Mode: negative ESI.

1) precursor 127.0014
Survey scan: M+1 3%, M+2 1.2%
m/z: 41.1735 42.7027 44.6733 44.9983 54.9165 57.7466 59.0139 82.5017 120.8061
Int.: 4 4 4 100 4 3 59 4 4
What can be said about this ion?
Reads as salt cluster ion (C3H4O4Na-). This scan alone may not settle the call. RT = 10.7 min Collision energy 77.

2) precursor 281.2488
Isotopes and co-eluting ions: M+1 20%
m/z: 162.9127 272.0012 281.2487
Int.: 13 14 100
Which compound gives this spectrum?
Composition C18H33O2-; not identified further. This scan alone may not settle the call. RT = 10.9 min Collision energy 77.

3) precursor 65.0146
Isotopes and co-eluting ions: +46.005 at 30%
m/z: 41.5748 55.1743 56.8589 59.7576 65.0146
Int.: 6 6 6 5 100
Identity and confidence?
Composition C3HN2-; not identified further. This scan alone may not settle the call. RT = 10.9 min Collision energy 77.

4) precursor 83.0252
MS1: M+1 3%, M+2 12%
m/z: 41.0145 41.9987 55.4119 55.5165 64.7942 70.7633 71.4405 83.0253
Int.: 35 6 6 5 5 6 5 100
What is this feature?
C3H3N2O-; most likely C3H4N2O as [M-H]-. No structure assigned. RT = 10.8 min Collision energy 77.
Chance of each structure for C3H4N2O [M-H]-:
  N-cyanoacetamide, CC(=O)NC#N 0.35
  none of these 0.65
Fragment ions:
  41.9987 = CNO- (loss of C2H3N)
  83.0253 = C3H3N2O- precursor

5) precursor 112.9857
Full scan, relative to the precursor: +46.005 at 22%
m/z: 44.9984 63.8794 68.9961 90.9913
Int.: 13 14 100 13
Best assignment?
Tentatively Trifluoroacetic acid, O=C(O)C(F)(F)F (C2HF3O2, [M-H]-). Likely class: Carboxylic acids and derivatives. RT = 10.9 min Collision energy 77.
Chance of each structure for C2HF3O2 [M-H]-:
  Trifluoroacetic acid, O=C(O)C(F)(F)F 0.54
  2,2-difluoro-2-hydroxyacetyl fluoride, O=C(F)C(O)(F)F 0.11
  3,3,4-trifluorodioxetane, FC1OOC1(F)F 0.05
  none of these 0.30
Fragment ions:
  68.9961 = CF3- (loss of CO2)

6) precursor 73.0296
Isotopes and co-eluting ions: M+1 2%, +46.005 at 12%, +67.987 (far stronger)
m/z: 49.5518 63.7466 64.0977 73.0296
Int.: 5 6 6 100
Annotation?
Composition C3H5O2-; not identified further. This scan alone may not settle the call. RT = 10.7 min Collision energy 77.

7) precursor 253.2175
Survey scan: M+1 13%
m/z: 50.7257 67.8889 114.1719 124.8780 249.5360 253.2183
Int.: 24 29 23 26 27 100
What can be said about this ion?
Tentative composition C16H29O2-. This scan alone may not settle the call. Some main peaks are unassigned, so the spectrum may be mixed. RT = 10.7 min Collision energy 77.

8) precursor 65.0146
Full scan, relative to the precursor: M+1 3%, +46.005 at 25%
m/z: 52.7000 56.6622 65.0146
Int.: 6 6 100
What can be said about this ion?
Composition C3HN2-; not identified further. This scan alone may not settle the call. RT = 10.8 min Collision energy 77.

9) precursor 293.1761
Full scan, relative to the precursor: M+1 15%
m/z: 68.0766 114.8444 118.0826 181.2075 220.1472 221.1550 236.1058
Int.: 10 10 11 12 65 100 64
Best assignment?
Formula candidates: C17H25O4- (score 0.87, explains 66%). RT = 10.9 min Collision energy 77.

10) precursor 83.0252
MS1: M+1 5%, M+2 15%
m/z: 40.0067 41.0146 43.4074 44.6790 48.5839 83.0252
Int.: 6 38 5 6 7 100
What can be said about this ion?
C3H3N2O-; most likely C3H4N2O as [M-H]-. No structure assigned. RT = 10.9 min Collision energy 77.
Chance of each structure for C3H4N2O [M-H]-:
  N-cyanoacetamide, CC(=O)NC#N 0.45
  none of these 0.55

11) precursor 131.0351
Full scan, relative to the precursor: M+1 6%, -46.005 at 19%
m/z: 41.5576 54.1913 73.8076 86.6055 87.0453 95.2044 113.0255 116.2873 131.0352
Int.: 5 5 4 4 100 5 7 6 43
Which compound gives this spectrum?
Composition C5H7O4-; not identified further. Likely class: Fatty Acyls. RT = 10.9 min Collision energy 77.
Fragment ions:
  87.0453 = C4H7O2- (loss of CO2)
  131.0352 = C5H7O4- precursor

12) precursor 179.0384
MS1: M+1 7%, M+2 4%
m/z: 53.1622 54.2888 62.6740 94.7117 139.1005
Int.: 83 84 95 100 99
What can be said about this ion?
Tentative composition C6H11O4S-. This ion alone may not settle the call. Some main peaks are unassigned, so the spectrum may be mixed. RT = 10.9 min Collision energy 77.

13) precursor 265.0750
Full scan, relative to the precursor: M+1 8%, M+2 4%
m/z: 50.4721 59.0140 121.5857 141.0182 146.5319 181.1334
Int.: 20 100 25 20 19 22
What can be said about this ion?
Composition C10H17O6S-; not identified further. This scan alone may not settle the call. RT = 10.8 min Collision energy 77.

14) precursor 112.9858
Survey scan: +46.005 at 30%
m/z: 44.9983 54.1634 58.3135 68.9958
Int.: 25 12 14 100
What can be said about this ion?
Likely Trifluoroacetic acid, O=C(O)C(F)(F)F (C2HF3O2, [M-H]-). Likely class: Carboxylic acids and derivatives. RT = 10.9 min Collision energy 77.
Chance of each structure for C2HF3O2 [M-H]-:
  Trifluoroacetic acid, O=C(O)C(F)(F)F 0.81
  none of these 0.19
Fragment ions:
  68.9958 = CF3- (loss of CO2)

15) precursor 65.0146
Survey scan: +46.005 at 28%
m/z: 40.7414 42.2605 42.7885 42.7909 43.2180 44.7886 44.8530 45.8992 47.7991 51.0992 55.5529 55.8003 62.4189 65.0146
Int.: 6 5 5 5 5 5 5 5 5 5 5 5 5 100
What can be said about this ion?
Composition C3HN2-; not identified further. This scan alone may not settle the call. RT = 10.8 min Collision energy 77.

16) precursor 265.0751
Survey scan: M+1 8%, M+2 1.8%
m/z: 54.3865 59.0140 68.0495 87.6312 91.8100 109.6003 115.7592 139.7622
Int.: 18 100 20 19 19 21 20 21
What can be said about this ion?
Tentative composition C10H17O6S-. This scan alone may not settle the call. Some main peaks are unassigned, so the spectrum may be mixed. RT = 10.9 min Collision energy 77.

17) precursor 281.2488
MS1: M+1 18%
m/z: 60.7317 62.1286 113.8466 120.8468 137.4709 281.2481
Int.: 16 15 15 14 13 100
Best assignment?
Composition C18H33O2-; not identified further. This scan alone may not settle the call. RT = 10.7 min Collision energy 77.

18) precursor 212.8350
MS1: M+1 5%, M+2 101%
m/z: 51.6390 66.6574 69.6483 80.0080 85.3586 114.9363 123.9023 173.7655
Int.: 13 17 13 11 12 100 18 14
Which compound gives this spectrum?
Reads as inorganic or metal-containing ion. This scan alone may not settle the call. RT = 10.8 min Collision energy 77.

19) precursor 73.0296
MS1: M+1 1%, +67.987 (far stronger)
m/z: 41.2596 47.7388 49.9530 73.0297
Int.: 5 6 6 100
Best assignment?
Composition C3H5O2-; not identified further. This scan alone may not settle the call. RT = 10.9 min Collision energy 77.

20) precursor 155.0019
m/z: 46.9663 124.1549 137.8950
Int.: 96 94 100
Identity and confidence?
Tentative composition C3H7O5S-. This scan alone may not settle the call. RT = 10.8 min Collision energy 77.

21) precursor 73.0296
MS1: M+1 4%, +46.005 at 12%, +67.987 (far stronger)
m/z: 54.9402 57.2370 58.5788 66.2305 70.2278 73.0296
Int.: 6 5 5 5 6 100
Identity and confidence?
Composition C3H5O2-; not identified further. This scan alone may not settle the call. RT = 10.8 min Collision energy 77.

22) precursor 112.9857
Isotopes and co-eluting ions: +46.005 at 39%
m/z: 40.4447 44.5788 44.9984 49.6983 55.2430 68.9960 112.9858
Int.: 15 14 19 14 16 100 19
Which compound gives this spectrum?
Tentatively Trifluoroacetic acid, O=C(O)C(F)(F)F or a related isomer (C2HF3O2, [M-H]-). Likely class: Carboxylic acids and derivatives. RT = 10.8 min Collision energy 77.
Chance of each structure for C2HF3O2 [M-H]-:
  Trifluoroacetic acid, O=C(O)C(F)(F)F 0.49
  none of these 0.51
Fragment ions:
  68.9960 = CF3- (loss of CO2)
  112.9858 = C2F3O2- precursor

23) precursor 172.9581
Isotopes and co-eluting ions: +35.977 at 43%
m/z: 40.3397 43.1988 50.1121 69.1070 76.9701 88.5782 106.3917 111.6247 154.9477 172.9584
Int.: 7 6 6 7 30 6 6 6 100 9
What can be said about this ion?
Reads as inorganic or metal-containing ion. This scan alone may not settle the call. RT = 10.7 min Collision energy 77.

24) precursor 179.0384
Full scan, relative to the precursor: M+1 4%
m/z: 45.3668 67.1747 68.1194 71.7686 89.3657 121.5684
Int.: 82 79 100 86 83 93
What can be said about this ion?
Tentative composition C6H11O4S-. This scan alone may not settle the call. Some main peaks are unassigned, so the spectrum may be mixed. RT = 10.8 min Collision energy 77.

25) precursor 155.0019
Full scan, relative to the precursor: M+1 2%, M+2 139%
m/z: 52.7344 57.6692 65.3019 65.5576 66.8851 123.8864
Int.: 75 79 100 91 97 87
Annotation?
Composition C3H7O5S-; not identified further. This scan alone may not settle the call. Some main peaks are unassigned, so the spectrum may be mixed. RT = 10.9 min Collision energy 77.

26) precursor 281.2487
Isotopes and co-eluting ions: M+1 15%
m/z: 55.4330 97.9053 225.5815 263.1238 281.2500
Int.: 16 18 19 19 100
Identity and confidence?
Composition C18H33O2-; not identified further. This scan alone may not settle the call. RT = 10.8 min Collision energy 77.

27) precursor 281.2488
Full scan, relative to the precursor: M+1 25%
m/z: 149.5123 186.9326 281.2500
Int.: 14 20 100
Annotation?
Composition C18H33O2-; not identified further. This scan alone may not settle the call. RT = 10.9 min Collision energy 77.

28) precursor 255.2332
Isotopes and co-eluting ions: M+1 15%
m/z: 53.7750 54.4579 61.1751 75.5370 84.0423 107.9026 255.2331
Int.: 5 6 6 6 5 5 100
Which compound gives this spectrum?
Composition C16H31O2-; not identified further. This scan alone may not settle the call. RT = 10.8 min Collision energy 77.

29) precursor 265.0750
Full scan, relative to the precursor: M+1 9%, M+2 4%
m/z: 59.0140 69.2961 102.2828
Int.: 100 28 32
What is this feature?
C10H17O6S-; most likely C10H18O6S as [M-H]-. No structure assigned. This scan alone may not settle the call. RT = 10.8 min Collision energy 77.
Fragment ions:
  59.0140 = C2H3O2-

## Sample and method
Acquired on: Thermo Orbitrap Exploris 240
Preparation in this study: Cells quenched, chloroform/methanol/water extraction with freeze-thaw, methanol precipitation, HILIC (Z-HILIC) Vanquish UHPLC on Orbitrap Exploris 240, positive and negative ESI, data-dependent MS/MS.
Run type: pooled QC
Sample: material: Bacterial cells
Data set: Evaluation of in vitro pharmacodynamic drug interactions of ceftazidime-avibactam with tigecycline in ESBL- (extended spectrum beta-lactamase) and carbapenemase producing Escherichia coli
